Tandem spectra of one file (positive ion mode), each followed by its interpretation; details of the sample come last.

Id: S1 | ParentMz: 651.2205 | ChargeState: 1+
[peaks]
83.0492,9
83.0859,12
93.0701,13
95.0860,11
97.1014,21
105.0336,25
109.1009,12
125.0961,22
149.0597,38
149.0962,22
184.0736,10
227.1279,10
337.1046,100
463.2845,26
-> By mass alone: 149.0962 C10H13O+, 125.0961 C8H13O+, 109.1009 C8H13+, 97.1014 C7H13+, 95.0860 C7H11+, 93.0701 C7H9+, 83.0859 C6H11+, 83.0492 C5H7O+. Tentative formulas, best first: C31H40O13P+ (100% of fragment height). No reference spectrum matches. Observed at 5.8 min.

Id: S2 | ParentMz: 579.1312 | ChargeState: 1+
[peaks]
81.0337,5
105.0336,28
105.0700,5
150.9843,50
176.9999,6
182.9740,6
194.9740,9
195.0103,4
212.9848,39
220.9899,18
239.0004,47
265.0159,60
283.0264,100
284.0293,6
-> By mass alone: 81.0337 C5H5O+. Tentative formulas, best first: C30H27O10S+ (94% of fragment height). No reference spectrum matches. Observed at 5.8 min.

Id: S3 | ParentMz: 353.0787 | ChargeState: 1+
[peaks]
57.0704,33 [C4H9+]
67.0547,62 [C5H7+]
69.0703,31 [C5H9+]
81.0701,79 [C6H9+]
83.0858,36 [C6H11+]
93.0700,30 [C7H9+]
95.0857,100 [C7H11+]
97.1012,24 [C7H13+]
107.0857,23 [C8H11+]
109.1014,62 [C8H13+]
121.1015,26
123.1171,24
135.1171,25 [C10H15+]
335.2948,66
-> C18H18KO5+; most likely C18H18O5 as [M+K]+. No structure assigned. Observed at 5.8 min.

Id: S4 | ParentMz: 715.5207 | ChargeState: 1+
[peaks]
57.0340,11 [C3H5O+]
59.0497,100 [C3H7O+]
99.0808,2
115.0755,7 [C6H11O2+]
117.0912,29 [C6H13O2+]
175.1330,8 [C9H19O3+]
247.0260,3
447.3454,3
-> Likely PPG (12), CC(O)COC(C)COC(C)COC(C)COC(C)COC(C)COC(C)COC(C)COC(C)COC(C)COC(C)COC(C)CO (C36H74O13, [M+H]+). Observed at 5.8 min.
Structure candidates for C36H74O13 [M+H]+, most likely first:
0.88 PPG (12), CC(O)COC(C)COC(C)COC(C)COC(C)COC(C)COC(C)COC(C)COC(C)COC(C)COC(C)COC(C)CO
0.12 something else

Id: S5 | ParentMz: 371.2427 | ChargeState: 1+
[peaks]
55.0548,17 [C4H7+]
57.0704,100 [C4H9+]
67.0546,20 [C5H7+]
81.0701,10 [C6H9+]
83.0857,25 [C6H11+]
97.1013,72 [C7H13+]
107.0856,18 [C8H11+]
109.1013,21 [C8H13+]
125.0962,77 [C8H13O+]
127.1119,49 [C8H15O+]
171.1018,9 [C9H15O3+]
189.1124,56 [C9H17O4+]
227.1283,15 [C12H19O4+]
371.2445,36 [C20H35O6+ (precursor)]
-> Tentative composition C20H35O6+. Observed at 5.9 min.

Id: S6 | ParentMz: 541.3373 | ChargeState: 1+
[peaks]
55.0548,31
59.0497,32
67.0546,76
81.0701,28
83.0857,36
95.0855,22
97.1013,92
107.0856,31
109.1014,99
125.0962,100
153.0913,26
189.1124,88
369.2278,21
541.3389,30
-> Tentative formulas, best first: C29H49O9+ (100% of fragment height). If C29H49O9+: fragment formulas: 369.2278 C20H33O6+, 189.1124 C9H17O4+, 153.0913 C9H13O2+, 125.0962 C8H13O+, 109.1014 C8H13+, 107.0856 C8H11+, 97.1013 C7H13+, 95.0855 C7H11+, 83.0857 C6H11+, 81.0701 C6H9+, 67.0546 C5H7+, 59.0497 C3H7O+, 55.0548 C4H7+. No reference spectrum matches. Observed at 5.9 min.

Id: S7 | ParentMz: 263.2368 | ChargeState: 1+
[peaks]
67.0546,33 [C5H7+]
81.0701,63 [C6H9+]
93.0700,23 [C7H9+]
95.0856,67 [C7H11+]
107.0857,23 [C8H11+]
109.1013,45 [C8H13+]
121.1013,27
123.1169,23 [C9H15+]
133.1013,33 [C10H13+]
135.1170,21 [C10H15+]
147.1169,23 [C11H15+]
161.1327,21 [C12H17+]
245.2266,62 [C18H29+ (H2O lost)]
263.2370,100 [C18H31O+ (precursor)]
-> Ion formula C18H31O+; adduct and structure open. Likely class: Fatty Acyls. Observed at 5.9 min.

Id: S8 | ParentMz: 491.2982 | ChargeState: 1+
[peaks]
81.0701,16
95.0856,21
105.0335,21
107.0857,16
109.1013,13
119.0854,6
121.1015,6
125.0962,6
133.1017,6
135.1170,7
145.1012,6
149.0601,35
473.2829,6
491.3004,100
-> By mass alone: 145.1012 C11H13+, 135.1170 C10H15+, 133.1017 C10H13+, 125.0962 C8H13O+, 119.0854 C9H11+, 109.1013 C8H13+, 107.0857 C8H11+, 95.0856 C7H11+, 81.0701 C6H9+. Tentative formulas, best first: C28H43O7+ (92% of fragment height). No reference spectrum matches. Observed at 5.9 min.

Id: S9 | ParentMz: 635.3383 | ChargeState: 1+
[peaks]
79.0544,11 [C6H7+]
81.0703,23 [C6H9+]
89.0598,28 [C4H9O2+]
97.1012,22 [C7H13+]
105.0336,20 [C7H5O+]
107.0862,13 [C8H11+]
125.0964,27 [C8H13O+]
133.0856,17 [C6H13O3+]
149.0605,19 [C9H9O2+]
227.1283,19 [C12H19O4+]
249.1101,99 [C12H18NaO4+]
409.2219,27 [C22H33O7+]
447.2361,25
635.3403,100 [C32H52NaO11+ (precursor)]
-> C32H52NaO11+; most likely C32H52O11 as [M+Na]+. No structure assigned. Another ion of the same compound would help confirm this. Observed at 5.9 min.

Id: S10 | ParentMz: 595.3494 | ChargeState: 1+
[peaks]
81.0702,19 [C6H9+]
89.0599,18 [C4H9O2+]
95.0858,18 [C7H11+]
97.1012,28 [C7H13+]
107.0858,27 [C8H11+]
109.1015,16 [C8H13+]
123.1169,9 [C9H15+]
125.0958,32 [C8H13O+]
163.1120,18 [C11H15O+]
189.1122,26 [C9H17O4+]
209.1152,25
227.1275,28 [C12H19O4+]
407.2410,22
595.3488,100 [C32H51O10+ (precursor)]
-> C32H51O10+; most likely C32H50O10 as [M+H]+. No structure assigned. Observed at 5.9 min.

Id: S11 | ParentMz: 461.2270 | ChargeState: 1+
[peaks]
69.0704,8 [C5H9+]
81.0702,8 [C6H9+]
95.0857,11 [C7H11+]
109.1014,8 [C8H13+]
121.1014,7
133.1010,6 [C10H13+]
177.0288,18 [C4H11NaO4P+]
195.0625,12 [C8H12NaO4+]
259.0339,16 [C8H13NaO6P+]
331.0912,11 [C12H21NaO7P+]
389.1695,8 [C16H31NaO7P+ (C4H8O lost)]
405.1652,15 [C16H31NaO8P+ (C4H8 lost)]
443.3534,8
461.2277,100 [C20H39NaO8P+ (precursor)]
-> Tentative composition C20H39NaO8P+. Another ion of the same compound would help confirm this. Observed at 5.9 min.

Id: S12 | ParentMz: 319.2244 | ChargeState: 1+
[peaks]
67.0546,2 [C5H7+]
71.0859,2 [C5H11+]
81.0701,4 [C6H9+]
93.0700,4 [C7H9+]
95.0493,4 [C6H7O+]
95.0856,8 [C7H11+]
99.0808,2 [C6H11O+]
105.0337,10 [C7H5O+]
105.0703,2 [C8H9+]
107.0855,2 [C8H11+]
109.1013,4 [C8H13+]
149.0598,6
301.2139,6 [C18H30NaO2+ (H2O lost)]
319.2249,100 [C18H32NaO3+ (precursor)]
-> Tentative composition C18H32NaO3+. Observed at 5.9 min.

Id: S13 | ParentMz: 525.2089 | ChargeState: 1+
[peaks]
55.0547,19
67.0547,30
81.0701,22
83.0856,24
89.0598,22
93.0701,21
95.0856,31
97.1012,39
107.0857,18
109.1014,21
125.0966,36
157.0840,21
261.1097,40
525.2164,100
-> By mass alone: 125.0966 C8H13O+, 109.1014 C8H13+, 107.0857 C8H11+, 97.1012 C7H13+, 95.0856 C7H11+, 93.0701 C7H9+, 89.0598 C4H9O2+, 83.0856 C6H11+, 81.0701 C6H9+, 67.0547 C5H7+, 55.0547 C4H7+. Tentative formulas, best first: C27H34NaO9+ (100% of fragment height). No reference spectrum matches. Observed at 5.9 min.

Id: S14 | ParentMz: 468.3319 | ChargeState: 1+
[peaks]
81.0701,44 [C6H9+]
83.0858,29 [C6H11+]
95.0857,40 [C7H11+]
97.1013,27 [C7H13+]
107.0855,22 [C8H11+]
109.0648,34 [C7H9O+]
109.1013,35 [C8H13+]
125.0964,24 [C8H13O+]
198.1499,36 [C11H20NO2+]
415.2859,24 [C26H39O4+ (2 H2O + NH3 lost)]
433.2962,23 [C26H41O5+ (H2O + NH3 lost)]
450.3231,23 [C26H44NO5+ (H2O lost)]
451.3087,25
468.3326,100 [C26H46NO6+ (precursor)]
-> Tentative composition C26H46NO6+. This scan alone may not settle the call. Observed at 5.9 min.

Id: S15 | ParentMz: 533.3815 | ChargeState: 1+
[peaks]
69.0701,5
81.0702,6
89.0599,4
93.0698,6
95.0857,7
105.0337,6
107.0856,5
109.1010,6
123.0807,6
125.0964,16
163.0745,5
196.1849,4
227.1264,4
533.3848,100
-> By mass alone: 125.0964 C8H13O+, 123.0807 C8H11O+, 109.1010 C8H13+, 107.0856 C8H11+, 95.0857 C7H11+, 93.0698 C7H9+, 89.0599 C4H9O2+, 81.0702 C6H9+, 69.0701 C5H9+. No formula scored well. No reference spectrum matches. Observed at 6.0 min.

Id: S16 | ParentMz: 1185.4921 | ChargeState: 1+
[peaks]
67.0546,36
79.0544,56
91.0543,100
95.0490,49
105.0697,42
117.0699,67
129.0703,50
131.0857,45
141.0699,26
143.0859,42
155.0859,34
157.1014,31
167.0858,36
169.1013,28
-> By mass alone: 169.1013 C13H13+, 157.1014 C12H13+, 155.0859 C12H11+, 143.0859 C11H11+, 141.0699 C11H9+, 131.0857 C10H11+, 129.0703 C10H9+, 117.0699 C9H9+, 105.0697 C8H9+, 95.0490 C6H7O+, 91.0543 C7H7+, 79.0544 C6H7+, 67.0546 C5H7+. No formula scored well. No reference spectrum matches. Observed at 6.0 min.

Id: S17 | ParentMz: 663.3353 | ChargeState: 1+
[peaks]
83.0857,7 [C6H11+]
89.0599,8 [C4H9O2+]
95.0857,8 [C7H11+]
97.1012,18 [C7H13+]
107.0855,10 [C8H11+]
125.0962,28 [C8H13O+]
163.1117,12 [C11H15O+]
189.1125,13 [C9H17O4+]
211.0943,25 [C9H16NaO4+]
227.1278,29 [C12H19O4+]
249.1099,100 [C12H18NaO4+]
437.2182,15 [C23H33O8+]
475.2298,23 [C24H36NaO8+]
663.3349,56 [C33H52NaO12+ (precursor)]
-> Tentative composition C33H52NaO12+. Another ion of the same compound would help confirm this. Observed at 6.0 min.

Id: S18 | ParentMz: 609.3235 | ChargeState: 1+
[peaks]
67.0546,17 [C5H7+]
83.0857,13 [C6H11+]
89.0598,15 [C4H9O2+]
97.1013,36 [C7H13+]
107.0858,13 [C8H11+]
109.1014,17 [C8H13+]
125.0961,43 [C8H13O+]
189.1123,26 [C9H17O4+]
195.0994,25 [C9H16NaO3+]
211.0946,29 [C9H16NaO4+]
227.1280,34 [C12H19O4+]
421.2180,29
437.2140,13 [C21H34NaO8+]
609.3243,100 [C30H50NaO11+ (precursor)]
-> Tentative composition C30H50NaO11+. Observed at 6.0 min.

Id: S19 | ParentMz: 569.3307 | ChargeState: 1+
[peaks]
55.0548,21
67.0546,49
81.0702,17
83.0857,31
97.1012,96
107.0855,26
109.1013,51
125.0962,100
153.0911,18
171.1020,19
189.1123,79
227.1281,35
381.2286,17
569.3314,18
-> Tentative formulas, best first: C30H49O10+ (100% of fragment height). If C30H49O10+: peaks explained: 381.2286 C21H33O6+, 227.1281 C12H19O4+, 189.1123 C9H17O4+, 171.1020 C9H15O3+, 153.0911 C9H13O2+, 125.0962 C8H13O+, 109.1013 C8H13+, 107.0855 C8H11+, 97.1012 C7H13+, 83.0857 C6H11+, 81.0702 C6H9+, 67.0546 C5H7+, 55.0548 C4H7+. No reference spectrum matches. Observed at 6.0 min.

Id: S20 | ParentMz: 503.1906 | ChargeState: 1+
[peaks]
59.0496,4
81.0701,2
89.0598,14 [C4H9O2+]
95.0854,2
99.0441,6 [C5H7O2+]
105.0337,19 [C7H5O+]
107.0856,4
121.1014,2
133.0859,7 [C6H13O3+]
149.0599,100 [C9H9O2+]
150.0633,4
163.0754,12 [C10H11O2+]
193.0860,6 [C11H13O3+]
315.1567,5
-> C26H31O10+; most likely C26H30O10 as [M+H]+. No structure assigned. Likely class: Benzene and substituted derivatives. Observed at 6.0 min.
Structure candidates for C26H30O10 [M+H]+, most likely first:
0.17 O=C(CCC(=O)OCCOCCOC(=O)c1ccccc1)OCCOCCOC(=O)c1ccccc1 (in silico)
0.83 something else

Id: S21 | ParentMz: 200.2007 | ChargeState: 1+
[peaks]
55.0547,1 [C4H7+]
57.0704,8 [C4H9+]
69.0702,1 [C5H9+]
71.0858,3 [C5H11+]
74.0603,4 [C3H8NO+]
83.0857,1 [C6H11+]
88.0758,18 [C4H10NO+]
95.0856,1 [C7H11+]
100.0754,1 [C5H10NO+]
102.0914,11 [C5H12NO+ (C7H14 lost)]
116.1071,3 [C6H14NO+ (C6H12 lost)]
130.1228,1 [C7H16NO+ (C5H10 lost)]
178.1113,1
200.2010,100 [C12H26NO+ (precursor)]
-> Likely Dodecanamide, CCCCCCCCCCCC(N)=O or a close isomer (C12H25NO, [M+H]+). Observed at 6.0 min.
Structure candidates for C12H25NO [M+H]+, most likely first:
0.76 Dodecanamide, CCCCCCCCCCCC(N)=O
0.24 something else

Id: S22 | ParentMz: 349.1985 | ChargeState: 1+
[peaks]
57.0703,9 [C4H9+]
69.0702,7 [C5H9+]
81.0700,9 [C6H9+]
83.0858,6 [C6H11+]
93.0698,4 [C7H9+]
95.0856,11 [C7H11+]
105.0334,13 [C7H5O+]
107.0855,9 [C8H11+]
109.1012,8 [C8H13+]
121.1012,7
133.1015,4 [C10H13+]
199.1702,12 [C12H23O2+]
333.2785,4
349.1989,100 [C18H30NaO5+ (precursor)]
-> Tentative composition C18H30NaO5+. Another ion of the same compound would help confirm this. Observed at 6.0 min.

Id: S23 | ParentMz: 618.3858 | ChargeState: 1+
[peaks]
81.0701,15 [C6H9+]
83.0857,18 [C6H11+]
89.0598,24 [C4H9O2+]
97.1012,31 [C7H13+]
123.1168,28 [C9H15+]
125.0963,49 [C8H13O+]
133.0862,13 [C6H13O3+]
133.1013,12 [C10H13+]
171.1015,14 [C9H15O3+]
189.1125,42 [C9H17O4+]
227.1280,100 [C12H19O4+]
397.2240,25 [C21H33O7+]
413.2545,45 [C22H37O7+]
415.2325,18 [C21H35O8+]
-> Tentative composition C31H56NO11+. Observed at 6.0 min.

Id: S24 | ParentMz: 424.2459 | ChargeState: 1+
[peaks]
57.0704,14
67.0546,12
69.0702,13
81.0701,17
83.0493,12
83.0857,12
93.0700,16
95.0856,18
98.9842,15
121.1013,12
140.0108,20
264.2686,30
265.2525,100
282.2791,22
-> Tentative formulas, best first: C19H39NO7P+ (96% of fragment height). If right, neutral C19H38NO7P, [M+H]+. If C19H39NO7P+: main product ions: 282.2791 C18H36NO+, 265.2525 C18H33O+, 264.2686 C18H34N+, 140.0108 C2H7NO4P+, 98.9842 H4O4P+, 95.0856 C7H11+, 93.0700 C7H9+, 83.0857 C6H11+, 83.0493 C5H7O+, 81.0701 C6H9+, 69.0702 C5H9+, 67.0546 C5H7+, 57.0704 C4H9+. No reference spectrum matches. Observed at 6.1 min.

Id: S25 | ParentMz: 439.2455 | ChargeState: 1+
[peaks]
55.0547,7 [C4H7+]
81.0701,3
95.0858,3
109.1014,2
152.9949,18 [C3H6O5P+]
162.9793,20 [C4H4O5P+]
180.9898,100 [C4H6O6P+]
199.0004,6 [C4H8O7P+]
235.0371,14 [C8H12O6P+]
237.0524,10 [C8H14O6P+]
255.0630,3
291.0994,3
309.1104,3
311.1254,5 [C12H24O7P+]
-> C20H40O8P+; most likely C20H39O8P as [M+H]+. No structure assigned. Observed at 6.1 min.
Structure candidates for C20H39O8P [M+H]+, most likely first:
0.12 CCCCOC(=O)C(CC(=O)OCCCCO)P(=O)(OCCCC)OCCCC (in silico)
0.03 CCCCOC(=O)C(CC(=O)OCC(O)CC)P(=O)(OCCCC)OCCCC (in silico)
0.85 something else

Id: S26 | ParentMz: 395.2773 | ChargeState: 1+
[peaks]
69.0703,7 [C5H9+]
81.0704,10 [C6H9+]
93.0701,8 [C7H9+]
95.0858,12 [C7H11+]
105.0338,9 [C7H5O+]
107.0860,7 [C8H11+]
109.1014,10 [C8H13+]
119.0859,7 [C9H11+]
121.1011,10
135.1174,7 [C10H15+]
149.0599,80 [C9H9O2+]
159.1171,7 [C12H15+]
229.0756,7
395.2796,100 [C23H39O5+ (precursor)]
-> Tentative composition C23H39O5+. The call may need more than this one scan. Observed at 6.1 min.

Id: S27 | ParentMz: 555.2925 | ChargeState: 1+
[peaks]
57.0704,18 [C4H9+]
67.0546,5 [C5H7+]
71.0859,16 [C5H11+]
81.0701,11 [C6H9+]
83.0857,9 [C6H11+]
85.1013,10 [C6H13+]
95.0856,17 [C7H11+]
98.9842,26 [H4O4P+]
109.0284,5 [C6H5O2+]
109.1013,10 [C8H13+]
155.0105,100 [C3H8O5P+]
239.2370,7 [C16H31O+]
313.2734,56 [C19H37O3+]
314.2767,6
-> Probably LPI 16:0, C25H49O12P, as [M+H-H2O]+. Observed at 6.1 min.

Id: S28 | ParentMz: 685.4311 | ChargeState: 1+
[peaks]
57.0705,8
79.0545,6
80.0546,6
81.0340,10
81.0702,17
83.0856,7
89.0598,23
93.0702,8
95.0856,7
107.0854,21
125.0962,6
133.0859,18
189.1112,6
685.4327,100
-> Tentative formulas, best first: C40H61O9+ (79% of fragment height). If right, neutral C40H60O9, [M+H]+. If C40H61O9+: main product ions: 125.0962 C8H13O+, 107.0854 C8H11+, 95.0856 C7H11+, 93.0702 C7H9+, 83.0856 C6H11+, 81.0702 C6H9+, 81.0340 C5H5O+, 79.0545 C6H7+, 57.0705 C4H9+. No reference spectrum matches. Observed at 6.1 min.

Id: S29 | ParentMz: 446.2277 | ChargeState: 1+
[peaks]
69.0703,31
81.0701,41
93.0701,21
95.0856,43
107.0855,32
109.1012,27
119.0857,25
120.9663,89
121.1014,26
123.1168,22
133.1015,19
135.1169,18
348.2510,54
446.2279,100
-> Losses from the precursor: H3PO4 to 348.2510. By mass alone: 135.1169 C10H15+, 133.1015 C10H13+, 123.1168 C9H15+, 119.0857 C9H11+, 109.1012 C8H13+, 107.0855 C8H11+, 95.0856 C7H11+, 93.0701 C7H9+, 81.0701 C6H9+, 69.0703 C5H9+. No formula scored well. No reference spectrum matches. Observed at 6.1 min.

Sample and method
MS platform: Q Exactive
Run type: blank
Method: C18 RP-UHPLC Q Exactive positive
Study: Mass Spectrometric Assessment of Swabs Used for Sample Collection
Keywords: Swab, metabolomics, GNPS, feces
